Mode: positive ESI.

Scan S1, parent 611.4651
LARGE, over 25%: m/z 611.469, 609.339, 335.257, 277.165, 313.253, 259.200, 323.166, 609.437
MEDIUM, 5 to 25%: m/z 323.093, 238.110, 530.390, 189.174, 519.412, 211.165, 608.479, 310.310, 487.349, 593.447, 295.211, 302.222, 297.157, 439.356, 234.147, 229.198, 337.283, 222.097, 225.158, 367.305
Best ion formula, uncertain: C39H63O5+. A better scan would help confirm this. Some main peaks are unassigned, so the spectrum may be mixed. RT = 9.4 min

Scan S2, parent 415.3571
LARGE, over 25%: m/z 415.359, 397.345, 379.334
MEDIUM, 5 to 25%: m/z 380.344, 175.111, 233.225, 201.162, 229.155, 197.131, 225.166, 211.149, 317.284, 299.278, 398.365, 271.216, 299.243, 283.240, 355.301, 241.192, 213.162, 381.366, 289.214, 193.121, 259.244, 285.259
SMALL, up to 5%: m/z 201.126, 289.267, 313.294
Candidate ion formulas, none certain: C28H47O2+, score 0.91. If C28H47O2+: assigned ions: 397.345 C28H45O+, 379.334 C28H43+, 317.284 C22H37O+, 201.126 C14H17O+, 175.111 C12H15O+. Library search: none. RT = 9.2 min

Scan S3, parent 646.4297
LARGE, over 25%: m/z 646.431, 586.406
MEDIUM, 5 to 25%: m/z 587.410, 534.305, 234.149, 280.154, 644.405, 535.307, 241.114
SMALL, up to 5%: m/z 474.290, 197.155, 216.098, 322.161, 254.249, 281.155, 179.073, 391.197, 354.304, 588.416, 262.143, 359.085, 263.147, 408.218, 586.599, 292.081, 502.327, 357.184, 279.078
Best ion formula, uncertain: C35H61NNaO8+. A better scan would help confirm this. Confidence 0.68. RT = 9.1 min.
Peaks:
- 179.073 = C13H9N+•
- 216.098 = C11H15NNaO2+
- 234.149 = C14H20NO2+
- 254.249 = C16H32NO+
- 262.143 = C15H20NO3+
- 280.154 = C15H22NO4+
- 292.081 = C14H14NO6+
- 322.161 = C15H25NNaO5+
- 534.305 = C27H45NNaO8+
- 586.406 = C33H57NNaO6+
- 646.431 = C35H61NNaO8+ (precursor)

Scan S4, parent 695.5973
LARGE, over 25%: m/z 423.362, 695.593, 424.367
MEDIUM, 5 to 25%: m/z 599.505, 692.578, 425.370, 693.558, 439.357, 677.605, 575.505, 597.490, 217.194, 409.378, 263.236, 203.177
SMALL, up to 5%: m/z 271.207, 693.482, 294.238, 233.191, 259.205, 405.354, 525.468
Best ion formula, uncertain: C46H79O4+. Confidence 0.59. RT = 9.4 min.
Peaks:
- 217.194 = C16H25+
- 259.205 = C18H27O+
- 263.236 = C18H31O+
- 423.362 = C30H47O+
- 439.357 = C30H47O2+
- 525.468 = C36H61O2+
- 575.505 = C37H67O4+
- 597.490 = C39H65O4+
- 599.505 = C39H67O4+
- 695.593 = C46H79O4+ (precursor)

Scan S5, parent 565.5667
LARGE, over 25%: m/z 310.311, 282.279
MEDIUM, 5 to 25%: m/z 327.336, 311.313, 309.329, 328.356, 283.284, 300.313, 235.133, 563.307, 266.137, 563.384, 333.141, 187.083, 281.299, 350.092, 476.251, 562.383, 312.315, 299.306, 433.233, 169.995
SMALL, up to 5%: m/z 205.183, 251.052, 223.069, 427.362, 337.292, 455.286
[M+H]+ of C36H72N2O2; a weak lead is N-[2-(hexadecanoylamino)ethyl]octadecanamide, CCCCCCCCCCCCCCCCCC(=O)NCCNC(=O)CCCCCCCCCCCCCCC or something close to it. A better scan would help confirm this. Confidence 0.69. RT = 9.4 min.
Peaks:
- 282.279 = C18H36NO+
- 299.306 = C18H39N2O+
- 310.311 = C20H40NO+
- 327.336 = C20H43N2O+
- 328.356 = C21H46NO+
Structure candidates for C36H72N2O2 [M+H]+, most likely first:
- N-[2-(hexadecanoylamino)ethyl]octadecanamide, CCCCCCCCCCCCCCCCCC(=O)NCCNC(=O)CCCCCCCCCCCCCCC: 0.69
- something else: 0.31

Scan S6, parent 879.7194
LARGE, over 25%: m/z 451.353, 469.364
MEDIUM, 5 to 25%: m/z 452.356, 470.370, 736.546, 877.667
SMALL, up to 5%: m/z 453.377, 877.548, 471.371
Best ion formula, uncertain: C58H96NaO4+. Confidence 0.88. RT = 9.5 min.
Peaks:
- 451.353 = C29H48NaO2+
- 469.364 = C29H50NaO3+

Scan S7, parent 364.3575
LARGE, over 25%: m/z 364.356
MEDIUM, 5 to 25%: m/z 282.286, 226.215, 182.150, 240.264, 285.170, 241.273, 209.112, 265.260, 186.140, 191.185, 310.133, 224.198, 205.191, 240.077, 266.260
Best ion formula, uncertain: C24H46NO+. A better scan would help confirm this. RT = 9.2 min

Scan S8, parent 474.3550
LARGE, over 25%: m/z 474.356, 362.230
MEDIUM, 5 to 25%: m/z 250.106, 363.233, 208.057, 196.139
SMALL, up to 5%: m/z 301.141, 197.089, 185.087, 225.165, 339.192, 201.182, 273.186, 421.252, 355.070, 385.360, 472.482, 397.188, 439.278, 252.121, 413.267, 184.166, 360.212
Best ion formula, uncertain: C29H48NO4+. A better scan would help confirm this. RT = 9.3 min

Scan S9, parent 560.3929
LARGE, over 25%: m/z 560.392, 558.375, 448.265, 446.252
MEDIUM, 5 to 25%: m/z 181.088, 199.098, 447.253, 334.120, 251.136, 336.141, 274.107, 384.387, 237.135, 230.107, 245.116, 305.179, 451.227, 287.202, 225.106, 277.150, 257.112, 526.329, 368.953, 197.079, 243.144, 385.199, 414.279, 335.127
Likely formula C31H55NO6 ([M+Na]+, ion C31H55NNaO6+). A better scan would help confirm this. Confidence 0.77. RT = 9.2 min.
Peaks:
- 181.088 = C13H11N+•
- 197.079 = C8H14NaO4+
- 199.098 = C13H13NO+•
- 237.135 = C13H19NO3+•
- 245.116 = C15H17O3+
- 336.141 = C15H23NNaO6+
- 446.252 = C23H37NNaO6+
- 448.265 = C23H39NNaO6+
- 560.392 = C31H55NNaO6+ (precursor)

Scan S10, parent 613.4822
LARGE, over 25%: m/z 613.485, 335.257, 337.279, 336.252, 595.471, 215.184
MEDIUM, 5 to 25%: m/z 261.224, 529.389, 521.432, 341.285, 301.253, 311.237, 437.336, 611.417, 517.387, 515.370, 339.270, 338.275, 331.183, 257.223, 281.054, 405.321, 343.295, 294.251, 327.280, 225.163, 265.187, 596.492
Composition C39H65O5+; not identified further. A better scan would help confirm this. RT = 9.1 min

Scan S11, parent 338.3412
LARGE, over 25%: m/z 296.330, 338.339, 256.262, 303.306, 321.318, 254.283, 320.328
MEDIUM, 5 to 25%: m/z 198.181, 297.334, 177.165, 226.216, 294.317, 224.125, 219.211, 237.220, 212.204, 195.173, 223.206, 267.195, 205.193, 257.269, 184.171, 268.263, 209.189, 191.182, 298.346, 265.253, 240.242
Mass differences fit C2H2O to 296.330. Candidate ion formulas, none certain: C22H44NO+, score 0.92. Top candidate: [M+H]+ of C22H43NO. If C22H44NO+: assigned ions: 303.306 C22H39+, 296.330 C20H42N+, 268.263 C17H34NO+, 265.253 C18H33O+, 256.262 C16H34NO+, 254.283 C17H36N+, 237.220 C16H29O+, 226.216 C14H28NO+, 223.206 C15H27O+, 195.173 C13H23O+. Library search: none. RT = 9.2 min

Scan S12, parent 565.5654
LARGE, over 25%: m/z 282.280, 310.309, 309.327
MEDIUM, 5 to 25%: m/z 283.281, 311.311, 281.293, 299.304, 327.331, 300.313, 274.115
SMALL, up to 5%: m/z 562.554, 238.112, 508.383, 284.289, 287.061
Likely N-[2-(hexadecanoylamino)ethyl]octadecanamide, CCCCCCCCCCCCCCCCCC(=O)NCCNC(=O)CCCCCCCCCCCCCCC or a close isomer (C36H72N2O2, [M+H]+). A better scan would help confirm this. Confidence 0.74. RT = 9.5 min.
Peaks:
- 282.280 = C18H36NO+
- 299.304 = C18H39N2O+
- 309.327 = C20H41N2+
- 310.309 = C20H40NO+
Structure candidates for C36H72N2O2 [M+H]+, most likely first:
- N-[2-(hexadecanoylamino)ethyl]octadecanamide, CCCCCCCCCCCCCCCCCC(=O)NCCNC(=O)CCCCCCCCCCCCCCC: 0.74
- something else: 0.26

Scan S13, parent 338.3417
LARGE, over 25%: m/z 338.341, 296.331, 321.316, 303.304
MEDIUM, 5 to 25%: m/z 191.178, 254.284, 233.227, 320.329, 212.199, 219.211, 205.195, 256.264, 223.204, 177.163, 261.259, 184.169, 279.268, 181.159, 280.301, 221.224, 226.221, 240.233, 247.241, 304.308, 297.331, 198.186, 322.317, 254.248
A weak lead: FA 22:1 amide, C22H43NO, [M+H]+. Confidence 0.66. RT = 9.2 min.
Peaks:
- 177.163 = C13H21+
- 181.159 = C12H21O+
- 184.169 = C11H22NO+
- 254.248 = C16H32NO+
- 254.284 = C17H36N+
- 256.264 = C16H34NO+
- 261.259 = C19H33+
- 279.268 = C19H35O+
- 280.301 = C19H38N+
- 296.331 = C20H42N+
- 303.304 = C22H39+
- 321.316 = C22H41O+
- 338.341 = C22H44NO+ (precursor)

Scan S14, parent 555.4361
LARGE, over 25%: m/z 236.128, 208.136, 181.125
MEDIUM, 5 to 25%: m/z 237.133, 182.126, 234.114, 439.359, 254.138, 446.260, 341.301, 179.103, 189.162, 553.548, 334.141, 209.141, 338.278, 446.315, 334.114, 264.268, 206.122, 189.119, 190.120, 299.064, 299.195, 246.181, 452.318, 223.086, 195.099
Likely formula C31H55NO6 ([M+NH4]+, ion C31H59N2O6+). This ion alone may not settle the call. Confidence 0.76. RT = 9.2 min.
Peaks:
- 179.103 = C6H15N2O4+
- 236.128 = C13H18NO3+
- 254.138 = C13H20NO4+
- 264.268 = C18H34N+
- 299.195 = C15H27N2O4+
- 439.359 = C30H47O2+

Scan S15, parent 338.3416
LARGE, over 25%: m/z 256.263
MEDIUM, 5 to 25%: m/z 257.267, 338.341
Likely N-cyclohexylhexadecanamide, CCCCCCCCCCCCCCCC(=O)NC1CCCCC1 or a close isomer (C22H43NO, [M+H]+). Confidence 0.75. RT = 9.1 min.
Peaks:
- 256.263 = C16H34NO+
- 338.341 = C22H44NO+ (precursor)
Structure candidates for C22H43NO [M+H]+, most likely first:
- N-cyclohexylhexadecanamide, CCCCCCCCCCCCCCCC(=O)NC1CCCCC1: 0.75
- something else: 0.25

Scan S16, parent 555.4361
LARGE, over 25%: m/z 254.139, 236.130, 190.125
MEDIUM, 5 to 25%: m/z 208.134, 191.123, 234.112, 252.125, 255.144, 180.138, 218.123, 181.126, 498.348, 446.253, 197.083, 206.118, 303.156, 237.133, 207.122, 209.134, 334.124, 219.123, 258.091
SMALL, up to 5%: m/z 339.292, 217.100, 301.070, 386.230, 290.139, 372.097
Likely formula C31H55NO6 ([M+NH4]+, ion C31H59N2O6+). This ion alone may not settle the call. Confidence 0.78. RT = 9.2 min.
Peaks:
- 180.138 = C11H18NO+
- 206.118 = C12H16NO2+
- 207.122 = C9H19O5+
- 217.100 = C17H13+
- 219.123 = C10H19O5+
- 234.112 = C13H16NO3+
- 236.130 = C16H16N2+•
- 254.139 = C13H20NO4+
- 290.139 = C16H20NO4+
- 303.156 = C13H23N2O6+

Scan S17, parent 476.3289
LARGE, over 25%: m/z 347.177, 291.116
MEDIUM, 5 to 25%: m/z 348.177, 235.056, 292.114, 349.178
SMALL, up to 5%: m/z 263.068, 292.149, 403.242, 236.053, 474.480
Best ion formula, uncertain: C28H47NO3P+. A better scan would help confirm this. RT = 9.4 min

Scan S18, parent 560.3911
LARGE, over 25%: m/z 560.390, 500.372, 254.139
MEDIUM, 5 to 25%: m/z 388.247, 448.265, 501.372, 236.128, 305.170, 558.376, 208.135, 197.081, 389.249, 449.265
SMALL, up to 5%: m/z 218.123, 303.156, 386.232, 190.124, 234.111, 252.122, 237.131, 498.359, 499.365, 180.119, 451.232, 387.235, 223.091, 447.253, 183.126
Likely formula C31H55NO6 ([M+Na]+, ion C31H55NNaO6+). Confidence 0.82. RT = 9.2 min.
Peaks:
- 197.081 = C10H13O4+
- 234.111 = C13H16NO3+
- 236.128 = C13H18NO3+
- 252.122 = C13H18NO4+
- 254.139 = C13H20NO4+
- 303.156 = C16H24NaO4+
- 386.232 = C21H33NNaO4+
- 388.247 = C21H35NNaO4+
- 448.265 = C23H39NNaO6+
- 500.372 = C29H51NNaO4+
- 560.390 = C31H55NNaO6+ (precursor)

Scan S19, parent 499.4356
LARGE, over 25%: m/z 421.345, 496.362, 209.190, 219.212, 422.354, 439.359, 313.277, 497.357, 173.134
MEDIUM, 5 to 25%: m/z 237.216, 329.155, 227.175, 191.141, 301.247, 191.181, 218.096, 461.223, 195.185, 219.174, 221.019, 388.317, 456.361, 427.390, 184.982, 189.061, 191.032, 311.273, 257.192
Best ion formula, uncertain: C30H59O5+. A better scan would help confirm this. Some main peaks are unassigned, so the spectrum may be mixed. RT = 9.1 min

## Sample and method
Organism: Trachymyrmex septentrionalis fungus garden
Acquired on: maXis
Study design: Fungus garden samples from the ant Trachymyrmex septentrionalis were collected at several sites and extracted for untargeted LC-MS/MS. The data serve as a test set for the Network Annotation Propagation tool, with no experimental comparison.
Material: fungus garden
Extract: dichloromethane/methanol
Method: C18 reversed phase, ESI, maXis Q-TOF
Project: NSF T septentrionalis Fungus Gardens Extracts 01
